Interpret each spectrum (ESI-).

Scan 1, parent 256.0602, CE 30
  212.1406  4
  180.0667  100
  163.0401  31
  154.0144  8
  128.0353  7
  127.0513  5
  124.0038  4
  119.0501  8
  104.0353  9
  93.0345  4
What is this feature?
No formula scored well. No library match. The spectrum may be mixed. Retention time: 38 s.

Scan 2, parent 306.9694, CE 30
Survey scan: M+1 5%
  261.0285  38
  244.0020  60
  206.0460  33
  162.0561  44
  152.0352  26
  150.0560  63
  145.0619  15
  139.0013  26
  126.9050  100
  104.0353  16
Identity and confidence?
Neutral losses: C6H12O6 to 126.9050. No formula scored well. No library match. Retention time: 39 s.

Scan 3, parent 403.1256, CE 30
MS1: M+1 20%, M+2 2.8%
  145.0618  3
  89.0244  100 "C3H5O3-"
Best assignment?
Ion formula probably C17H23O11-. This scan alone may not settle the call. Estimated probability 0.80. Retention time: 39 s.

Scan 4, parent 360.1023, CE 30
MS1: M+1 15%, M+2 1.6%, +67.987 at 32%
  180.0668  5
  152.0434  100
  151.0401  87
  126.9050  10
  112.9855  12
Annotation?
The ion is C15H19O10-. The selected precursor is its M+1 isotope peak. Retention time: 36 s.

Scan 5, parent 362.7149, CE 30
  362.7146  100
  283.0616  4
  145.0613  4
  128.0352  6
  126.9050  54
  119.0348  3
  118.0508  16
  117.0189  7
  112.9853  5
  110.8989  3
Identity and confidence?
Reads as inorganic or metal-containing ion. This scan alone may not settle the call. Estimated probability 0.78. Retention time: 37 s.

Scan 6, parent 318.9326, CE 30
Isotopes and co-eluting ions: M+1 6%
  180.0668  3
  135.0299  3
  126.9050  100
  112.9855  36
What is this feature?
Reads as inorganic or metal-containing ion. Estimated probability 0.80. Retention time: 36 s.

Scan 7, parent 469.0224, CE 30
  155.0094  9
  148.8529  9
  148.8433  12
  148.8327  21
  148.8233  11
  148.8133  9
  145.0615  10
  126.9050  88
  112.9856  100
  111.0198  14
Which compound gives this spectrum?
Reads as inorganic or metal-containing ion. Estimated probability 0.80. The spectrum may be mixed. Retention time: 37 s.

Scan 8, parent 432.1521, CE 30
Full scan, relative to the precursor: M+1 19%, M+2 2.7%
  218.0226  7
  180.0667  9 "C9H10NO3-"
  145.0619  4
  118.0508  100 "C4H8NO3-"
Annotation?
Ion formula probably C18H26NO11-. Estimated probability 0.67. Retention time: 39 s.

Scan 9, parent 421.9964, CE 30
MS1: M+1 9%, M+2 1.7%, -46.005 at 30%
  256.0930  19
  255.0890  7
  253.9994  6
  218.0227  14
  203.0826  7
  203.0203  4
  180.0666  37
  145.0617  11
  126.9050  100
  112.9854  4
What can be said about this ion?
Reads as inorganic or metal-containing ion. This scan alone may not settle the call. Estimated probability 0.78. Retention time: 36 s.

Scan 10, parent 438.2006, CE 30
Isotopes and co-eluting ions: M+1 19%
  438.1999  42 "precursor"
  240.1355  54 "C11H18N3O3-"
  222.1243  7 "C11H16N3O2-"
  212.1044  15 "C9H14N3O3-"
  180.0666  20 "C9H10NO3-"
  169.0619  15 "C7H9N2O3-"
  153.0670  16 "C7H9N2O2-"
  145.0618  25 "C5H9N2O3-"
  114.0560  50 "C5H8NO2-"
  110.0247  100 "C5H4NO2-"
What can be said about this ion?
Ion C19H28N5O7-, likely [M-H]- of C19H29N5O7; structure open. Estimated probability 0.81. Retention time: 37 s.

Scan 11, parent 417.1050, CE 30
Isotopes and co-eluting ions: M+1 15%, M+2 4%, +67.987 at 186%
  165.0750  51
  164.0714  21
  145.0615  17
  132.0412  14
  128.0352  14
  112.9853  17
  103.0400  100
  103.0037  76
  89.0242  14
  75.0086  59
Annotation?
Ranked ion formulas (unconfirmed): C18H17N4O8- (73% of fragment height). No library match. Retention time: 40 s.

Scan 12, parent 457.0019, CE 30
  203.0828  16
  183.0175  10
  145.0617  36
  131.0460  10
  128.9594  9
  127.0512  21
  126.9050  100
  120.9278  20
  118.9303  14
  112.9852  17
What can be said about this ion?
No formula scored well. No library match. The spectrum may be mixed. Retention time: 38 s.

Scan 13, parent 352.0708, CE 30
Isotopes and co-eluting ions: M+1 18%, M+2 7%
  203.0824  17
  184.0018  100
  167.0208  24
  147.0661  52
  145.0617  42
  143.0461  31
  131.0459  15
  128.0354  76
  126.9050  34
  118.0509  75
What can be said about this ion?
No formula scored well. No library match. Retention time: 38 s.

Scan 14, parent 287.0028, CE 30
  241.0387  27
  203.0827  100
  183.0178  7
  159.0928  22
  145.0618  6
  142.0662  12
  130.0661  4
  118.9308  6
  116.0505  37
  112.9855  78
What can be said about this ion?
No formula scored well. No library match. The spectrum may be mixed. Retention time: 40 s.

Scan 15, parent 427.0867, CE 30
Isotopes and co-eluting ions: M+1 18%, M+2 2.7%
  112.9850  100 "C2H2NaO4-"
Identity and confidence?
The ion is C16H20NaO12-. This ion alone may not settle the call. Estimated probability 0.96. Retention time: 36 s.

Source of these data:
Source: Helicoverpa armigera
MS platform: Thermo Fusion Tribrid Orbitrap
Study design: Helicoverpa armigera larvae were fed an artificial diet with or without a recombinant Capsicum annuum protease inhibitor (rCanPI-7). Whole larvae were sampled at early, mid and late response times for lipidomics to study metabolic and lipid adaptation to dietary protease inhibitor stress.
Sample: medium: artificial diet; material: whole larvae; treatment: artificial diet with rCanPI-7 protease inhibitor; time: mid response (12-24 h); method: negative mode
Title: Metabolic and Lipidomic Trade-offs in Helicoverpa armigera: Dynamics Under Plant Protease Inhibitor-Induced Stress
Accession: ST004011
